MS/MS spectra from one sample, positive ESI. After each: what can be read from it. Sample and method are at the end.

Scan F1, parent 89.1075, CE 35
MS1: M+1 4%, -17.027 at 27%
72.081 / 100% "C4H10N+ (NH3 lost)"
-> Likely Putrescine, NCCCCN (C4H12N2, [M+H]+). Likely class: Organonitrogen compounds. A better scan would help confirm this. Estimated probability 0.85. Retention 19.0 min.
Chance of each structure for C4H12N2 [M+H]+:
  0.85 Putrescine, NCCCCN
  0.15 something else

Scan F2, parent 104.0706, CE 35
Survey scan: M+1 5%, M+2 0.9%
51.963 / 8%
54.071 / 8%
57.034 / 30% "C3H5O+ (CH5NO lost)"
58.066 / 29% "C3H8N+ (CH2O2 lost)"
86.060 / 100% "C4H8NO+ (H2O lost)"
87.044 / 12% "C4H7O2+ (NH3 lost)"
104.071 / 85% "precursor"
-> Tentatively 3-aminoisobutanoic acid, CC(CN)C(=O)O (C4H9NO2, [M+H]+). Estimated probability 0.62. Retention 19.6 min.
Chance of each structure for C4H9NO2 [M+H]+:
  0.62 3-aminoisobutanoic acid, CC(CN)C(=O)O
  0.38 something else

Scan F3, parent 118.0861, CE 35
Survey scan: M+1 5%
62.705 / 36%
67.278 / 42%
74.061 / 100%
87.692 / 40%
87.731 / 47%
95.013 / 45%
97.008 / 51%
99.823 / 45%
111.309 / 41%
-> Composition C5H12NO2+; not identified further. A better scan would help confirm this. Some main peaks are unassigned, so the spectrum may be mixed. Retention 19.3 min.

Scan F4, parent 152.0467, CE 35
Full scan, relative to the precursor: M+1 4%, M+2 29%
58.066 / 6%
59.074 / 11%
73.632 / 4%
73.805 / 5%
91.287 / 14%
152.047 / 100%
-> Tentative composition C6H11KNO+. This ion alone may not settle the call. Retention 19.6 min.

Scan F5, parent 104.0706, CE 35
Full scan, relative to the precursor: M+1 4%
57.034 / 13% "C3H5O+ (CH5NO lost)"
58.066 / 35% "C3H8N+ (CH2O2 lost)"
76.076 / 11% "C3H10NO+ (CO lost)"
86.060 / 100% "C4H8NO+ (H2O lost)"
104.071 / 81% "precursor"
-> Tentatively 3-aminoisobutanoic acid, CC(CN)C(=O)O (C4H9NO2, [M+H]+). Estimated probability 0.62. Retention 18.8 min.
Chance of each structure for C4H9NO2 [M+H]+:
  0.62 3-aminoisobutanoic acid, CC(CN)C(=O)O
  0.38 something else

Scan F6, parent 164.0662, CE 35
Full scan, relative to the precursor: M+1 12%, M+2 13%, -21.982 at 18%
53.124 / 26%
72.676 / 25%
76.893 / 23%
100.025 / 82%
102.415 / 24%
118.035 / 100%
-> Probably not a sample metabolite as such: magnesium adduct ion, MgC6H10N3O+. A better scan would help confirm this. Estimated probability 0.88. Retention 19.3 min.

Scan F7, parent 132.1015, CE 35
61.941 / 25%
86.061 / 45% "C4H8NO+ (C2H6O lost)"
86.097 / 100% "C5H12N+ (CH2O2 lost)"
90.055 / 35% "C3H8NO2+ (C3H6 lost)"
111.976 / 27%
-> Likely formula C6H13NO2 ([M+H]+, ion C6H14NO2+). Likely class: Carboxylic acids and derivatives. Estimated probability 0.90. The spectrum may be mixed. Retention 19.5 min.
Chance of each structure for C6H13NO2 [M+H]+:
  0.19 2-(propylamino)propanoic acid, CCCNC(C)C(=O)O
  0.04 Isoleucine, CCC(C)C(N)C(=O)O
  0.77 something else

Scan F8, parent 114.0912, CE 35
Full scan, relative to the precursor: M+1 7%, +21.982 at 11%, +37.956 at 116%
55.660 / 15%
69.330 / 18%
70.066 / 100% "C4H8N+ (C2H4O lost)"
76.154 / 17%
88.076 / 51% "C4H10NO+ (C2H2 lost)"
91.284 / 36%
91.289 / 18%
-> Likely formula C6H11NO ([M+H]+, ion C6H12NO+). Estimated probability 0.86. Retention 19.2 min.
Chance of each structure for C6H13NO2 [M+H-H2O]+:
  0.16 4-(2-Hydroxyethyl)morpholine, OCCN1CCOCC1
  0.84 something else

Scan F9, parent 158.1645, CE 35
70.066 / 33% "C4H8N+ (C4H12N2 lost)"
72.081 / 90% "C4H10N+ (C4H10N2 lost)"
84.081 / 55% "C5H10N+ (C3H10N2 lost)"
89.108 / 100% "C4H13N2+ (C4H7N lost)"
95.086 / 77%
98.097 / 35% "C6H12N+ (C2H8N2 lost)"
98.991 / 17%
158.166 / 20% "precursor"
-> Likely formula C8H19N3 ([M+H]+, ion C8H20N3+). Likely class: Organonitrogen compounds. Estimated probability 0.90. The spectrum may be mixed. Retention 19.0 min.
Chance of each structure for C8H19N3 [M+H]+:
  0.20 NCC=CCNCCCCN (in silico)
  0.80 something else

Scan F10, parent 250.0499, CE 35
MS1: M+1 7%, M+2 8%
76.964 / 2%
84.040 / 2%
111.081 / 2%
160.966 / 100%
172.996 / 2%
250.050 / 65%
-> Reads as inorganic or metal-containing ion. Estimated probability 0.65. Retention 18.9 min.

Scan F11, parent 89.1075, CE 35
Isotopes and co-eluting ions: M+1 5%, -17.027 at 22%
72.081 / 100% "C4H10N+ (NH3 lost)"
-> Likely Putrescine, NCCCCN (C4H12N2, [M+H]+). Estimated probability 0.90. Retention 19.4 min.
Chance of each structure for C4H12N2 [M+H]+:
  0.90 Putrescine, NCCCCN
  0.10 something else

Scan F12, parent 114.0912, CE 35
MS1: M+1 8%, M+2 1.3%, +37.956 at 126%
52.565 / 11%
53.356 / 12%
55.539 / 12%
70.066 / 100% "C4H8N+ (C2H4O lost)"
74.126 / 15%
80.666 / 13%
88.076 / 31% "C4H10NO+ (C2H2 lost)"
90.204 / 13%
-> Likely formula C6H11NO ([M+H]+, ion C6H12NO+). Estimated probability 0.86. Retention 19.6 min.
Chance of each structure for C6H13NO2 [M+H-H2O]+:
  0.16 4-(2-Hydroxyethyl)morpholine, OCCN1CCOCC1
  0.84 something else

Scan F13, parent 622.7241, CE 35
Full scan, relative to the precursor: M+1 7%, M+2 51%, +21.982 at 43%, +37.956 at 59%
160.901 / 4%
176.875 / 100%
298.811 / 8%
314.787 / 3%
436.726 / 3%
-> Reads as inorganic or metal-containing ion. Estimated probability 0.80. Retention 18.9 min.

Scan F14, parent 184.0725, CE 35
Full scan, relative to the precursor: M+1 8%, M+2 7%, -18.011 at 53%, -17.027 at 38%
78.031 / 21%
86.097 / 39% "C5H12N+ (H3PO4 lost)"
107.978 / 22%
125.000 / 32% "C2H6O4P+ (C3H9N lost)"
184.074 / 100% "precursor"
-> Tentative composition C5H15NO4P+. Likely class: Organic phosphoric acids and derivatives. Estimated probability 0.78. Retention 19.3 min.

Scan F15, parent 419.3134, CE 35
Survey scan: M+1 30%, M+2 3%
57.070 / 20% "C4H9+"
71.086 / 60% "C5H11+"
85.101 / 31% "C6H13+"
126.073 / 6%
149.023 / 100% "C8H5O3+"
165.098 / 6%
167.894 / 6%
176.875 / 9%
219.089 / 6%
320.032 / 8%
-> Likely formula C26H42O4 ([M+H]+, ion C26H43O4+). Likely class: Benzene and substituted derivatives. Estimated probability 0.97. Retention 19.2 min.
Chance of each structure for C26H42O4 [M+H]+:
  0.30 Diisononyl phthalate, CC(C)CCCCCCOC(=O)c1ccccc1C(=O)OCCCCCCC(C)C
  0.05 Bis(3,5,5-trimethylhexyl) phthalate, CC(CCOC(=O)c1ccccc1C(=O)OCCC(C)CC(C)(C)C)CC(C)(C)C
  0.03 bis(2,4-dimethylheptyl) benzene-1,2-dicarboxylate, CCCC(C)CC(C)COC(=O)c1ccccc1C(=O)OCC(C)CC(C)CCC
  0.62 something else

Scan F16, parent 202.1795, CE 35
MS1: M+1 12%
62.061 / 8% "C2H8NO+"
102.091 / 34% "C5H12NO+"
145.952 / 3%
154.811 / 3%
156.040 / 3%
182.008 / 3%
202.179 / 100% "precursor"
-> Likely 4-Hydroxy-1-(2-hydroxyethyl)-2,2,6,6-tetramethylpiperidine, CC1(C)CC(O)CC(C)(C)N1CCO (C11H23NO2, [M+H]+). Estimated probability 0.76. Retention 19.7 min.
Chance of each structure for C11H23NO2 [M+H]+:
  0.76 4-Hydroxy-1-(2-hydroxyethyl)-2,2,6,6-tetramethylpiperidine, CC1(C)CC(O)CC(C)(C)N1CCO
  0.04 1-(2-hydroxyethyl)-2,2,5,6-tetramethylpiperidin-4-ol, CC1C(O)CC(C)(C)N(CCO)C1C
  0.04 1-(2-hydroxyethyl)-2,2,5,5-tetramethylpiperidin-4-ol, CC1(C)CN(CCO)C(C)(C)CC1O
  0.16 something else

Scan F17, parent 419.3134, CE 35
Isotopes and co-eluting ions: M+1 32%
57.070 / 13% "C4H9+"
66.952 / 6%
71.086 / 59% "C5H11+"
85.101 / 35% "C6H13+"
90.044 / 6%
101.903 / 6%
149.023 / 100% "C8H5O3+"
174.218 / 6%
357.441 / 8%
380.318 / 7%
387.011 / 8%
-> Likely formula C26H42O4 ([M+H]+, ion C26H43O4+). Estimated probability 0.96. Retention 18.8 min.
Chance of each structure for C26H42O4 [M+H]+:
  0.30 Diisononyl phthalate, CC(C)CCCCCCOC(=O)c1ccccc1C(=O)OCCCCCCC(C)C
  0.05 Bis(3,5,5-trimethylhexyl) phthalate, CC(CCOC(=O)c1ccccc1C(=O)OCCC(C)CC(C)(C)C)CC(C)(C)C
  0.03 bis(2,4-dimethylheptyl) benzene-1,2-dicarboxylate, CCCC(C)CC(C)COC(=O)c1ccccc1C(=O)OCC(C)CC(C)CCC
  0.62 something else

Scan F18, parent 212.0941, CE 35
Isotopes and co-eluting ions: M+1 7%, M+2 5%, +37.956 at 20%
58.066 / 1% "C3H8N+"
72.081 / 2% "C4H10N+"
90.092 / 7% "C4H12NO+"
123.011 / 6% "C3H7O3S+ (C4H11NO lost)"
168.068 / 3% "C5H14NO3S+ (C2H4O lost)"
212.095 / 100% "precursor"
-> Composition C7H18NO4S+; not identified further. Likely class: Organic sulfonic acids and derivatives. Estimated probability 1.00. Retention 19.6 min.
Chance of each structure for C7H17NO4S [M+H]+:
  0.30 C[N+](C)(CCO)CCCS(=O)(=O)[O-]
  0.70 something else

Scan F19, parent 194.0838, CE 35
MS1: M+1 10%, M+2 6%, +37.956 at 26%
59.050 / 2%
70.066 / 2% "C4H8N+"
71.073 / 5%
72.081 / 50% "C4H10N+"
123.011 / 25% "C3H7O3S+ (C4H9N lost)"
135.044 / 14%
141.021 / 3%
147.080 / 7%
187.854 / 3%
194.084 / 100% "precursor"
-> Tentative composition C7H16NO3S+. Estimated probability 0.77. Retention 19.0 min.

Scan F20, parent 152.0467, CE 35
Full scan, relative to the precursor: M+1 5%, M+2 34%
52.906 / 4%
58.066 / 8% "C3H8N+ (C3H3KO lost)"
59.074 / 8%
152.047 / 100% "precursor"
-> Likely formula C6H11NO ([M+K]+, ion C6H11KNO+). This ion alone may not settle the call. Estimated probability 0.75. Retention 19.1 min.

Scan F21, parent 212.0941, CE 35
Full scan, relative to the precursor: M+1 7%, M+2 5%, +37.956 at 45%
58.066 / 1% "C3H8N+"
72.081 / 2% "C4H10N+"
90.092 / 7% "C4H12NO+"
123.011 / 5% "C3H7O3S+ (C4H11NO lost)"
168.068 / 4% "C5H14NO3S+ (C2H4O lost)"
212.094 / 100% "precursor"
-> Composition C7H18NO4S+; not identified further. Likely class: Organic sulfonic acids and derivatives. Estimated probability 1.00. Retention 18.8 min.
Chance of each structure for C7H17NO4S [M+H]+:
  0.30 C[N+](C)(CCO)CCCS(=O)(=O)[O-]
  0.70 something else

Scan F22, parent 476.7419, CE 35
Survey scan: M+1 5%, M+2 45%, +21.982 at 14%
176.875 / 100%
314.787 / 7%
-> Reads as inorganic or metal-containing ion. Estimated probability 0.65. Retention 19.2 min.

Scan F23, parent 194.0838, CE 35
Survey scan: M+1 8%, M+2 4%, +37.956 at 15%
56.037 / 1%
71.073 / 3%
72.081 / 48% "C4H10N+"
123.011 / 27% "C3H7O3S+ (C4H9N lost)"
135.044 / 8%
135.054 / 2%
141.021 / 4%
147.080 / 8%
194.084 / 100% "precursor"
-> Tentative composition C7H16NO3S+. Estimated probability 0.77. Retention 19.4 min.

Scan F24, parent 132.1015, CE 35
56.945 / 20%
68.040 / 26%
77.934 / 25%
86.060 / 32% "C4H8NO+ (C2H6O lost)"
86.097 / 100% "C5H12N+ (CH2O2 lost)"
90.056 / 31% "C3H8NO2+ (C3H6 lost)"
114.055 / 34%
-> Likely formula C6H13NO2 ([M+H]+, ion C6H14NO2+). Estimated probability 0.77. The spectrum may be mixed. Retention 18.7 min.
Chance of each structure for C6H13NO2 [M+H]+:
  0.15 2-(propylamino)propanoic acid, CCCNC(C)C(=O)O
  0.07 Leucine, CC(C)CC(N)C(=O)O
  0.04 Isoleucine, CCC(C)C(N)C(=O)O
  0.74 something else

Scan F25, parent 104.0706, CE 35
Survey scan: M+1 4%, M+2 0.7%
57.034 / 22% "C3H5O+ (CH5NO lost)"
58.066 / 33% "C3H8N+ (CH2O2 lost)"
65.950 / 10%
86.060 / 92% "C4H8NO+ (H2O lost)"
87.045 / 19% "C4H7O2+ (NH3 lost)"
104.071 / 100% "precursor"
-> Tentatively 3-aminoisobutanoic acid, CC(CN)C(=O)O or a related isomer (C4H9NO2, [M+H]+). Estimated probability 0.57. Retention 19.2 min.
Chance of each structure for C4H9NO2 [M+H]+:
  0.28 3-aminoisobutanoic acid, CC(CN)C(=O)O
  0.72 something else

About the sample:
Source: Mus musculus
Mass spectrometer: Thermo Q Exactive Orbitrap
Study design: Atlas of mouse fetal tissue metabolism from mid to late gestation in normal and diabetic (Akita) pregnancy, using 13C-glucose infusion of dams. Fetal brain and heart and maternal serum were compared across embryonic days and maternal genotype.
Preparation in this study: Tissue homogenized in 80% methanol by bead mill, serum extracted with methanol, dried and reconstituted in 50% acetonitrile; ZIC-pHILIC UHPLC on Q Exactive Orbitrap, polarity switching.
Sample: material: fetal brain; genotype: wild type dam; health: normal pregnancy (euglycemic); treatment: 13C-glucose infusion of dam for 3 hours; time: embryonic day 15
Title: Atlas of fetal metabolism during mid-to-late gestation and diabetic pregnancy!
